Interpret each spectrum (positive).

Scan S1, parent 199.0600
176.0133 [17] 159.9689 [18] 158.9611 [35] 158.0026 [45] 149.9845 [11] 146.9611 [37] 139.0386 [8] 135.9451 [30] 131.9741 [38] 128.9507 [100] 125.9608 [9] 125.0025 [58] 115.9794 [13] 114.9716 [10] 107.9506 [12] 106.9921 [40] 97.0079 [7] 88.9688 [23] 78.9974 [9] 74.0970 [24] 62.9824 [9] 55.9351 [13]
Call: Tentative composition C9H11O5+. This spectrum alone may not be enough to confirm it. Some main peaks are unassigned, so the spectrum may be mixed. Observed at 163 s.

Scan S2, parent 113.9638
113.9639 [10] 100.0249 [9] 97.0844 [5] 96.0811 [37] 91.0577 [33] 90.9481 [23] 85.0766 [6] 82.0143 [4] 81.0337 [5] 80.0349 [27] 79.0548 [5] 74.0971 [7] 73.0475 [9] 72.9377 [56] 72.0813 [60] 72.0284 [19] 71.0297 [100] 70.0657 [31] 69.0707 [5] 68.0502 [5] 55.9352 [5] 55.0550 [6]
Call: Likely iron adduct ion: FeC2H4NO+. A better scan would help confirm this. Observed at 150 s.

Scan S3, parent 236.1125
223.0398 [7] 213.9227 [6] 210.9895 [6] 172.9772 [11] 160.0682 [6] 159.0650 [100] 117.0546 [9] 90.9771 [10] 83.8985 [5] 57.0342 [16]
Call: [M+NH4]+ of C9H14O6, probably triacetin, CC(=O)OCC(COC(C)=O)OC(C)=O. Observed at 170 s.
Structure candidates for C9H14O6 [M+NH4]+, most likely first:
- triacetin, CC(=O)OCC(COC(C)=O)OC(C)=O: 89%
- none of these: 11%
Peaks:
- 57.0342: C3H5O+ loss of C6H13NO5
- 117.0546: C5H9O3+ loss of C4H9NO3
- 159.0650: C7H11O4+ loss of C2H7NO2

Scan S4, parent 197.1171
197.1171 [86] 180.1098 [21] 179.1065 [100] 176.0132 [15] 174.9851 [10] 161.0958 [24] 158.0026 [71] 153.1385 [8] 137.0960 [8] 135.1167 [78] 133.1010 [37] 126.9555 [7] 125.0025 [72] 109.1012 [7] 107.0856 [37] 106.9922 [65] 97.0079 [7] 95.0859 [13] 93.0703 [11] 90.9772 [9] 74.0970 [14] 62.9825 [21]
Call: [M+H]+ of C11H16O3, probably Loliolide, CC1(C)CC(O)CC2(C)OC(=O)C=C12. Observed at 169 s.
Structure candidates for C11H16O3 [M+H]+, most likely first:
- Loliolide, CC1(C)CC(O)CC2(C)OC(=O)C=C12: 77%
- none of these: 23%
Peaks:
- 93.0703: C7H9+ loss of C4H8O3
- 95.0859: C7H11+ loss of C4H6O3
- 107.0856: C8H11+ loss of C3H6O3
- 109.1012: C8H13+ loss of C3H4O3
- 133.1010: C10H13+ loss of CH2O2 + H2O
- 135.1167: C10H15+ loss of CH2O3
- 137.0960: C9H13O+ loss of C2H4O2
- 161.0958: C11H13O+ loss of 2 H2O
- 179.1065: C11H15O2+ loss of H2O
- 197.1171: C11H17O3+ (precursor)

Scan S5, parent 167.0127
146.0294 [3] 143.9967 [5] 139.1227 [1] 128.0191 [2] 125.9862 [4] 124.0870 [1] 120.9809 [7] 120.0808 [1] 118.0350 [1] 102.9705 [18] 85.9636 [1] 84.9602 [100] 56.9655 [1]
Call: Reads as inorganic or metal-containing ion. Observed at 151 s.

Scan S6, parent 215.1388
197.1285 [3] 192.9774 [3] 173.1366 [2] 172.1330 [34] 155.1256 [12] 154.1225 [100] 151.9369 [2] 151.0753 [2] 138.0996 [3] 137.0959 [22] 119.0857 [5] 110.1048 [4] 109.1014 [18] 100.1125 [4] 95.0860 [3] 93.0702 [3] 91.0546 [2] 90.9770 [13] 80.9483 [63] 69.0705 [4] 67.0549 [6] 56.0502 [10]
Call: Tentatively Dethiobiotin, CC1NC(=O)NC1CCCCCC(=O)O (C10H18N2O3, [M+H]+). Observed at 152 s.
Structure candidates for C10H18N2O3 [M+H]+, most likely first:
- Dethiobiotin, CC1NC(=O)NC1CCCCCC(=O)O: 61%
- 2-[1-[(carbamoylamino)methyl]cyclohexyl]acetic acid, NC(=O)NCC1(CC(=O)O)CCCCC1: 10%
- none of these: 29%
Peaks:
- 56.0502: C3H6N+ loss of C7H13NO3
- 67.0549: C5H7+ loss of C5H12N2O3
- 69.0705: C5H9+ loss of C5H10N2O3
- 109.1014: C8H13+ loss of C2H6N2O3
- 119.0857: C9H11+ loss of CH8N2O3
- 137.0959: C9H13O+ loss of CH6N2O2
- 154.1225: C9H16NO+ loss of CH3NO2
- 172.1330: C9H18NO2+ loss of HNCO

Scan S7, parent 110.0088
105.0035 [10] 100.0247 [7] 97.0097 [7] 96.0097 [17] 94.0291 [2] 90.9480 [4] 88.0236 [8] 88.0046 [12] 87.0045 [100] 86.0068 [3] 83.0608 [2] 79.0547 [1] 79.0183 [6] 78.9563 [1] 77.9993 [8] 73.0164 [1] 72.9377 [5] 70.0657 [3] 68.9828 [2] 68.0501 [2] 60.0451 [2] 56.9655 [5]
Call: Likely magnesium adduct ion: MgC3H4NO2+. Observed at 155 s.

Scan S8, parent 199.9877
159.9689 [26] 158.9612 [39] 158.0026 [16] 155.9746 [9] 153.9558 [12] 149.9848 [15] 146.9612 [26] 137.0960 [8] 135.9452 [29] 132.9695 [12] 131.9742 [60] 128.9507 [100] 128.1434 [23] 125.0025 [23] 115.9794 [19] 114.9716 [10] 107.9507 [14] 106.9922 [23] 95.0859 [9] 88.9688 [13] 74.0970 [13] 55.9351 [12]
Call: Reads as inorganic or metal-containing ion. Observed at 157 s.

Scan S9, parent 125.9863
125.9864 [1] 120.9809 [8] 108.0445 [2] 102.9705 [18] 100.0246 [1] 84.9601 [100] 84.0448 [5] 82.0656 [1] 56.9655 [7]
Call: Likely calcium adduct ion: CaC3H4NO2+. Observed at 165 s.

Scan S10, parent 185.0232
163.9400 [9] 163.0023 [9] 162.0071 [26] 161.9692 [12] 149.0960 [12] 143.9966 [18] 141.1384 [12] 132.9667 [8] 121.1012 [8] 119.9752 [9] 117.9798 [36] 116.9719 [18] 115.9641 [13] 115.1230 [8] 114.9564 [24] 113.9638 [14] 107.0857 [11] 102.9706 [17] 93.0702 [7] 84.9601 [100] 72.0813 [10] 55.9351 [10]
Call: Reads as inorganic or metal-containing ion. Observed at 166 s.

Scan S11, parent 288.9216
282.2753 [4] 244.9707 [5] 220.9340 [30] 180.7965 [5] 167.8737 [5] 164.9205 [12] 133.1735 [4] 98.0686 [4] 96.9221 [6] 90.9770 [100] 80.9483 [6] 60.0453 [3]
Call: Reads as inorganic or metal-containing ion. Observed at 153 s.

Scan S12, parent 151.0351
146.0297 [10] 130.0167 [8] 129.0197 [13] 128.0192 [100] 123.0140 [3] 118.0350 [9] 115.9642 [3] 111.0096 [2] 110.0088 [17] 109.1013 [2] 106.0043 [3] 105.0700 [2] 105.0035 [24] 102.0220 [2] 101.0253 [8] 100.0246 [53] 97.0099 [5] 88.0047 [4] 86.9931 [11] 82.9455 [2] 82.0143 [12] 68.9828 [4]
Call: Likely magnesium adduct ion: MgC5H7N2O2+. Observed at 167 s.

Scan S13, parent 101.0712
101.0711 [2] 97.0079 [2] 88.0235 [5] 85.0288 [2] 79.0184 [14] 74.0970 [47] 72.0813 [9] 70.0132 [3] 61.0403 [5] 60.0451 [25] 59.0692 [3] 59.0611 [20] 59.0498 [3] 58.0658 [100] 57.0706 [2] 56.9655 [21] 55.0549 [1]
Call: Likely formula C4H8N2O ([M+H]+, ion C4H9N2O+). Observed at 162 s.
Peaks:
- 58.0658: C3H8N+ loss of HNCO
- 59.0611: C2H7N2+ loss of C2H2O
- 60.0451: C2H6NO+ loss of C2H3N
- 101.0711: C4H9N2O+ (precursor)

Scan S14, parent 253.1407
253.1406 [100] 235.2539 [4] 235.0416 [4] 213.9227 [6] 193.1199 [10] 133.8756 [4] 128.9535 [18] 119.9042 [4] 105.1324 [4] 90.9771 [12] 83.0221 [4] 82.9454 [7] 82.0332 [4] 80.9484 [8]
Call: Tentative composition C12H22NaO4+. Observed at 168 s.

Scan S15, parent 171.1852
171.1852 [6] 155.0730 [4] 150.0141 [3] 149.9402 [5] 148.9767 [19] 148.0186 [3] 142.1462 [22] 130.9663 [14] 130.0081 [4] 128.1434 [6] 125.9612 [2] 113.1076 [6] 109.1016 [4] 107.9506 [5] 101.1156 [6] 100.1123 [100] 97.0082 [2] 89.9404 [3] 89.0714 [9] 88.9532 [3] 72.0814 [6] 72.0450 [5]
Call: Likely formula C10H22N2 ([M+H]+, ion C10H23N2+). Observed at 164 s.
Structure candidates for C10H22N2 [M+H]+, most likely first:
- N,N,N',N'-tetraethylethene-1,2-diamine, CCN(C=CN(CC)CC)CC: 17%
- none of these: 83%
Peaks:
- 72.0814: C4H10N+ loss of C6H13N
- 100.1123: C6H14N+ loss of C4H9N
- 113.1076: C6H13N2+ loss of C4H10
- 128.1434: C8H18N+ loss of C2H5N
- 171.1852: C10H23N2+ (precursor)

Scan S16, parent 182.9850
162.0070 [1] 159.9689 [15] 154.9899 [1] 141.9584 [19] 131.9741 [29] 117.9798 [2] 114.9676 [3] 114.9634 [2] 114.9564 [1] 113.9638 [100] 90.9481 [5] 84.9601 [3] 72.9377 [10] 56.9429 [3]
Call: Reads as inorganic or metal-containing ion. Observed at 158 s.

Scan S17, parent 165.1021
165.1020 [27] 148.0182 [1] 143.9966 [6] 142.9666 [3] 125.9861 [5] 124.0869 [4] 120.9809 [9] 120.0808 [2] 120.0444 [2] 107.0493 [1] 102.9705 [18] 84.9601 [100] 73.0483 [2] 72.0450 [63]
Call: Tentative composition C9H13N2O+. Some main peaks are unassigned, so the spectrum may be mixed. Observed at 154 s.

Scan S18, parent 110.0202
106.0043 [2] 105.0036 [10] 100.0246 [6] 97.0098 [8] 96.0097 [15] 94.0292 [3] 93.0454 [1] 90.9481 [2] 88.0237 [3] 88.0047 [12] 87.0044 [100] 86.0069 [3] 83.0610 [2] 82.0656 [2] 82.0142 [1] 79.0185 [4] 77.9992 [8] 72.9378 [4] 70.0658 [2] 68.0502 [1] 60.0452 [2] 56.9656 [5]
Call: Likely magnesium adduct ion: MgC2H4N3O+. Observed at 150 s.

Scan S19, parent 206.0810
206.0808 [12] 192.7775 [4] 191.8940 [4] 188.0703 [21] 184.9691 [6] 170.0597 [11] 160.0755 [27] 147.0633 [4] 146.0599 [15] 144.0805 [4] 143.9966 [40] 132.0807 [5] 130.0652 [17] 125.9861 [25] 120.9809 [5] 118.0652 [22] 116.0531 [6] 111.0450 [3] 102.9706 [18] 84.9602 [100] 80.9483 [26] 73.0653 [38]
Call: Tentative composition C11H12NO3+. Some main peaks are unassigned, so the spectrum may be mixed. Observed at 165 s.

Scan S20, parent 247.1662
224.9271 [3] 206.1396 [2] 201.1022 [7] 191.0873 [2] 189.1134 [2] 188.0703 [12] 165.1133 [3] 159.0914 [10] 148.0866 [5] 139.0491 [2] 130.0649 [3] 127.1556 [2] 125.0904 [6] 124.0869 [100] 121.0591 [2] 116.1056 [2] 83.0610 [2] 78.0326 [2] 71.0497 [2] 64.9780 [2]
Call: Tentative composition C12H19N6+. A better scan would help confirm this. Observed at 168 s.
Peaks:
- 124.0869: C6H10N3+ loss of C6H9N3
- 148.0866: C8H10N3+ loss of C4H9N3
- 159.0914: C10H11N2+ loss of C2H8N4

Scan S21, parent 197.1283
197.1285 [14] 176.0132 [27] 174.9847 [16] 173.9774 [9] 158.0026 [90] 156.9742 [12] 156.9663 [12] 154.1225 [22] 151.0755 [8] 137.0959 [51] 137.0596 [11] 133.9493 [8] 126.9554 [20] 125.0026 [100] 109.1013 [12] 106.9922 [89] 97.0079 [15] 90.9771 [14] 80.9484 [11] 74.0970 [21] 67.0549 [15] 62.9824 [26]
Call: Tentative composition C10H17N2O2+. Some main peaks are unassigned, so the spectrum may be mixed. Observed at 152 s.

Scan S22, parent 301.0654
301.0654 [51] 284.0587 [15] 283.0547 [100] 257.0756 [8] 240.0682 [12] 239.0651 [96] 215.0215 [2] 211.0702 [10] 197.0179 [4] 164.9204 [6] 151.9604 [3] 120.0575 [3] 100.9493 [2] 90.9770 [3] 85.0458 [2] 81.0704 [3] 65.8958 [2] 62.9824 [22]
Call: Candidate ion formulas, none certain: C13H18O4PS+ (54% of fragment height). Precursor loses H2O to 283.0547. Observed at 170 s.

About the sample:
Organism: Homo sapiens
Mass spectrometer: Q Exactive
Material: blood plasma
Data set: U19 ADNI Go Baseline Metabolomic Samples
